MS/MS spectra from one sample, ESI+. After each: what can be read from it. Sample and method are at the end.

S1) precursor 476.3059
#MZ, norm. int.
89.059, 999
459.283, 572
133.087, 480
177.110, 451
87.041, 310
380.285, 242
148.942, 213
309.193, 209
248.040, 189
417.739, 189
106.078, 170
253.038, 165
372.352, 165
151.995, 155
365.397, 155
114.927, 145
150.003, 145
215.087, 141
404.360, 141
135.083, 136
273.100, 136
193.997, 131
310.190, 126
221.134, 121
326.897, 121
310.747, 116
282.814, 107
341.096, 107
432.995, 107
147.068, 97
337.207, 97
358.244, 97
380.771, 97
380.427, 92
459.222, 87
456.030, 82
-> Tentative composition C20H46NO11+. RT = 1.6 min

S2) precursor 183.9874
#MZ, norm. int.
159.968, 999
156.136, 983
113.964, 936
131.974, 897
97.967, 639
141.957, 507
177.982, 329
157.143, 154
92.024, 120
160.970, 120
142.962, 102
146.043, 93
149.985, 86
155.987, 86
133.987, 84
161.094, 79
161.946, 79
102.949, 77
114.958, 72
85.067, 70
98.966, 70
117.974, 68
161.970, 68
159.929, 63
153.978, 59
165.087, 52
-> Reads as inorganic or metal-containing ion. (p = 0.80). RT = 1.9 min

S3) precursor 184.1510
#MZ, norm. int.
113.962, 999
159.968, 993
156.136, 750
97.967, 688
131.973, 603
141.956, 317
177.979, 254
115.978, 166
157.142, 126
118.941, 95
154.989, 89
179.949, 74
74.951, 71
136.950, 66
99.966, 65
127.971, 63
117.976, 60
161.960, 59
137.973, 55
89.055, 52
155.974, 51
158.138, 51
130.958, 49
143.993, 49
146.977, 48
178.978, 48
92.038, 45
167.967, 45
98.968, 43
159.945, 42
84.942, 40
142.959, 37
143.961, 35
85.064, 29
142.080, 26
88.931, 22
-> Reads as inorganic or metal-containing ion. (p = 0.80). RT = 1.9 min

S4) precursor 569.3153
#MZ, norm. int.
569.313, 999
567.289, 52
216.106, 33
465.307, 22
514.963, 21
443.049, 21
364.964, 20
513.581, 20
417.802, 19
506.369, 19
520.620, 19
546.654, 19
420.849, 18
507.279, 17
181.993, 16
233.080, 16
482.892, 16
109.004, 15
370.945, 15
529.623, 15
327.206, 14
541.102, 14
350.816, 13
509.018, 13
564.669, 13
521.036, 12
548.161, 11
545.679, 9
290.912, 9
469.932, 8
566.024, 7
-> Tentative composition C24H50NaO13+. Another ion of the same compound would help confirm this. RT = 1.9 min

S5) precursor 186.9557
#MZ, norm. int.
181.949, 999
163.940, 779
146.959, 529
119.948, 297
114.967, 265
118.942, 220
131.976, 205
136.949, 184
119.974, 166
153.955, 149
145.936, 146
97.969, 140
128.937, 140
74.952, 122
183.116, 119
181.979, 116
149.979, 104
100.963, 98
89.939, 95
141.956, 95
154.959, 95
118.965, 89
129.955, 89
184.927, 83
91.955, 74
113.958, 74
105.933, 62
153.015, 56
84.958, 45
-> Reads as inorganic or metal-containing ion. (p = 0.80). RT = 2.0 min

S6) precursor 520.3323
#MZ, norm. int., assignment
133.085, 999, C6H13O3+ (piece *CCOCCOCCO)
503.304, 583, C22H47O12+ loss of NH3
89.059, 565, C4H9O2+ (piece *CCOCCO)
177.109, 244, 
520.327, 153, C22H50NO12+ precursor
221.139, 112, C13H19NO2+•
103.036, 106, 
134.090, 91, 
169.108, 77, 
516.118, 73, 
89.101, 68, 
338.112, 68, 
447.260, 67, 
327.195, 65, 
504.310, 65, 
415.268, 64, 
282.854, 61, 
87.044, 56, C4H7O2+
443.214, 55, 
179.128, 54, 
437.518, 54, 
481.741, 51, 
131.068, 49, 
226.880, 49, 
360.820, 48, 
504.277, 48, 
303.137, 45, 
505.292, 45, 
353.225, 43, 
340.219, 42, 
435.966, 42, 
510.751, 40, 
225.131, 39, 
243.842, 39, 
411.812, 39, 
507.495, 39, 
-> [M+NH4]+ of C22H46O12, probably undecaethylene glycol, OCCOCCOCCOCCOCCOCCOCCOCCOCCOCCOCCO. A better scan would help confirm this. (p = 0.78). RT = 2.0 min.
Possible structures for C22H46O12 [M+NH4]+ (probability): 0.78 undecaethylene glycol, OCCOCCOCCOCCOCCOCCOCCOCCOCCOCCOCCO; 0.22 other

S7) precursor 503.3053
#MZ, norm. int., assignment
133.085, 999, C6H13O3+ (piece *CCOCCOCCO)
89.059, 683, C4H9O2+ (piece *CCOCCO)
177.110, 508, C8H17O4+ (piece *CCOCCOCCOCCO)
503.307, 102, C22H47O12+ precursor
265.166, 73, 
107.075, 54, 
117.086, 47, 
415.250, 47, C18H39O10+ (piece *OCCOCCOCCOCCOCCOCCOCCOCCOCCO)
466.763, 47, 
459.303, 46, 
460.938, 45, 
489.771, 43, 
327.132, 42, 
458.555, 41, 
283.178, 40, 
407.008, 40, 
133.058, 38, 
444.246, 38, 
192.949, 37, 
221.136, 37, 
277.141, 35, 
381.849, 35, 
81.034, 34, 
175.093, 34, 
431.277, 33, 
134.088, 31, 
244.024, 31, 
93.061, 29, 
415.824, 29, 
417.817, 29, 
428.783, 29, 
341.231, 28, 
421.691, 28, 
355.200, 27, 
487.316, 27, 
225.838, 26, 
-> [M+H]+ of C22H46O12, probably undecaethylene glycol, OCCOCCOCCOCCOCCOCCOCCOCCOCCOCCOCCO. Likely class: Organooxygen compounds. A better scan would help confirm this. (p = 0.78). RT = 2.1 min.
Possible structures for C22H46O12 [M+H]+ (probability): 0.78 undecaethylene glycol, OCCOCCOCCOCCOCCOCCOCCOCCOCCOCCOCCO; 0.22 other

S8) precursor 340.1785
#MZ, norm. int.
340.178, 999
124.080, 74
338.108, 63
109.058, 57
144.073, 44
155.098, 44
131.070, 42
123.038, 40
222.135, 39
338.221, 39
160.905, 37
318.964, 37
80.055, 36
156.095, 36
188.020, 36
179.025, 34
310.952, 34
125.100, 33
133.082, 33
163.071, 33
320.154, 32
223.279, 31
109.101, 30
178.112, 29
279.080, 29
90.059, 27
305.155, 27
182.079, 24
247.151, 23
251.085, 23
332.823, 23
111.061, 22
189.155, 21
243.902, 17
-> Small ions: 131.070 C6H11O3+, 109.101 C8H13+. RT = 2.2 min

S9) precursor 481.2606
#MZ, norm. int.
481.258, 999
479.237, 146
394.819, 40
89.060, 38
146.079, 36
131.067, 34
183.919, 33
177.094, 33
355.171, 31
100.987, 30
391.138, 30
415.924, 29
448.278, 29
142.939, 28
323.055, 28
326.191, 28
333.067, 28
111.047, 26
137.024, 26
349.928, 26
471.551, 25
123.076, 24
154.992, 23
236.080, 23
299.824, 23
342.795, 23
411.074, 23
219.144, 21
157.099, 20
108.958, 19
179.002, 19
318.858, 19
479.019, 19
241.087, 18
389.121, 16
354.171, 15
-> Composition C20H42NaO11+; not identified further. Another ion of the same compound would help confirm this. RT = 2.2 min

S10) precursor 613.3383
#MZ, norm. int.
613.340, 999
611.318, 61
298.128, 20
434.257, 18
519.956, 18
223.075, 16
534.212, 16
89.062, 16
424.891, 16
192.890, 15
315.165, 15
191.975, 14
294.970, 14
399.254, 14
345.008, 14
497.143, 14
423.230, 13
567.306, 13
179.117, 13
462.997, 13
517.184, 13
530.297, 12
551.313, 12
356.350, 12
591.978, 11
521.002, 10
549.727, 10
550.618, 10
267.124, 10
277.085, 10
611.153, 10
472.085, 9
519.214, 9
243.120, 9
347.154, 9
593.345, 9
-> Composition C26H54NaO14+; not identified further. Another ion of the same compound would help confirm this. RT = 2.3 min

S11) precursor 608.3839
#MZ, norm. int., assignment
89.059, 999, C4H9O2+ (piece *CCOCCO)
591.357, 819, C26H55O14+ loss of NH3
177.112, 653, C8H17O4+ (piece *CCOCCOCCOCCO)
608.380, 579, C26H58NO14+ precursor
133.086, 571, C6H13O3+ (piece *CCOCCOCCO)
592.370, 211, 
221.136, 189, C10H21O5+ (piece *CCOCCOCCOCCOCCO)
503.307, 144, C25H45NO9+•
87.042, 137, 
309.184, 121, C21H25O2+
134.088, 111, 
103.038, 109, C4H7O3+
178.112, 106, 
378.216, 90, 
547.331, 83, C24H51O13+ (piece *OCCOCCOCCOCCOCCOCCOCCOCCOCCOCCOCCOCCO)
398.081, 77, 
589.353, 77, 
131.067, 72, 
219.126, 72, 
342.922, 67, 
583.001, 67, 
215.060, 65, 
283.173, 65, C12H27O7+ (piece *OCCOCCOCCOCCOCCOCCO)
576.730, 64, 
90.058, 62, 
329.135, 60, C19H21O5+
342.019, 60, 
416.255, 60, 
478.209, 60, 
175.101, 57, 
160.034, 55, 
362.188, 54, 
406.151, 54, 
426.227, 54, 
485.303, 54, 
506.086, 54, 
-> [M+NH4]+ of C26H54O14, probably HO-PEG13-OH, OCCOCCOCCOCCOCCOCCOCCOCCOCCOCCOCCOCCOCCO. Likely class: Organooxygen compounds. (p = 0.82). RT = 2.3 min.
Possible structures for C26H54O14 [M+NH4]+ (probability): 0.82 HO-PEG13-OH, OCCOCCOCCOCCOCCOCCOCCOCCOCCOCCOCCOCCOCCO; 0.18 other

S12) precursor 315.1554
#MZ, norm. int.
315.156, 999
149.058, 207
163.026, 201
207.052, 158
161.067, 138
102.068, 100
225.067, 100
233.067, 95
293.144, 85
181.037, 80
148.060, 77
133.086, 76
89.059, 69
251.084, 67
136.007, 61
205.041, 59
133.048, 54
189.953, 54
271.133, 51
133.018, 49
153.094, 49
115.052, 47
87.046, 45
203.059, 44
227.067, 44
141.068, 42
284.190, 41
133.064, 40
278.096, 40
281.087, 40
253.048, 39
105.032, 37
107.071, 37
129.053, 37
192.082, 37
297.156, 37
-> Small ions: 141.068 C11H9+, 133.086 C6H13O3+, 89.059 C4H9O2+. Often a marker: 133.086 (polyethylene glycol unit), 89.059 (polyethylene glycol unit); isomers are possible. RT = 2.4 min

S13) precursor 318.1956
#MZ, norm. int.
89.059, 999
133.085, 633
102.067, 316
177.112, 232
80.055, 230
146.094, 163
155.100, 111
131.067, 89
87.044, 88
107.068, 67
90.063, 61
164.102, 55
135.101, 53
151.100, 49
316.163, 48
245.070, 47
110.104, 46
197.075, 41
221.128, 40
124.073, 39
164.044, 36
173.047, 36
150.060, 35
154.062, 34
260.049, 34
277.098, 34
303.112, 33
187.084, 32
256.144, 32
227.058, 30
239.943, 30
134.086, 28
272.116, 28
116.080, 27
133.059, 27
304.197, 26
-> Small ions: 89.059 C4H9O2+, 87.044 C4H7O2+. Often a marker: 89.059 (polyethylene glycol unit); isomers are possible. RT = 2.4 min

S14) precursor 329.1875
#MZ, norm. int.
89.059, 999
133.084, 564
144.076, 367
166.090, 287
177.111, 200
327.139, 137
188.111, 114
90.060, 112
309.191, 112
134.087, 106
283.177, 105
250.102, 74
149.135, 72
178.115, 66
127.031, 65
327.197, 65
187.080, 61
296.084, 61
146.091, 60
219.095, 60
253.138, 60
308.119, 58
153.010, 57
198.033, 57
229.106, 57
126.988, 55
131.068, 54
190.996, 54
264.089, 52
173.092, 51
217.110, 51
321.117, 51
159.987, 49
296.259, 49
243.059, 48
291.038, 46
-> Small ions: 146.091 C5H12N3O2+, 89.059 C4H9O2+. Often a marker: 89.059 (polyethylene glycol unit); isomers are possible. Candidate ion formulas, none certain: C17H30O4P+, score 0.13. RT = 2.4 min

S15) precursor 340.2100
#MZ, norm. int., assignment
89.059, 999, 
133.085, 651, 
80.054, 256, 
177.113, 200, 
124.079, 184, 
102.066, 171, 
221.131, 111, C17H17+ loss of CH13NO5
111.071, 91, 
155.098, 74, 
107.069, 66, C4H11O3+
146.098, 63, 
279.120, 63, 
142.092, 59, 
164.106, 59, C10H14NO+ loss of C8H16O4
87.045, 53, 
178.112, 53, 
167.093, 42, 
283.176, 37, 
168.107, 35, 
116.060, 35, 
338.168, 33, 
222.147, 32, 
146.063, 32, 
160.108, 29, 
323.116, 29, 
129.050, 28, 
137.036, 28, 
90.061, 27, 
110.059, 27, 
117.093, 26, 
230.148, 26, 
231.090, 26, 
115.073, 25, 
121.099, 25, 
136.117, 25, 
157.090, 25, 
-> Tentative composition C18H30NO5+. A better scan would help confirm this. (p = 0.55). RT = 2.5 min

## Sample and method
Organism or sample type: Homo sapiens
MS platform: maXis
Extract: 90% ethanol
Material: feces (swab extract)
Dataset: AMG 500 09202016
